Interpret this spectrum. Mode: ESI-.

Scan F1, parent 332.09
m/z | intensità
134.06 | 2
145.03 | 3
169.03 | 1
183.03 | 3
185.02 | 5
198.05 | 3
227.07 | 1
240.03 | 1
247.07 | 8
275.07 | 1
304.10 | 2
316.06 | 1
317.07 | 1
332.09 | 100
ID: Tentatively Flurtamone, CNC1=C(c2cccc(C(F)(F)F)c2)C(=O)C(c2ccccc2)O1 (C18H14F3NO2, [M-H]-). Likely class: Benzene and substituted derivatives.
Possible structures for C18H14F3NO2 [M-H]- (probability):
Flurtamone, CNC1=C(c2cccc(C(F)(F)F)c2)C(=O)C(c2ccccc2)O1 (0.58)
CNC1=C(c2ccc(C(F)(F)F)cc2)C(=O)C(c2ccccc2)O1 (0.19)
CNC1(c2ccccc2)OC=C(c2cccc(C(F)(F)F)c2)C1=O (0.04)
other (0.19)
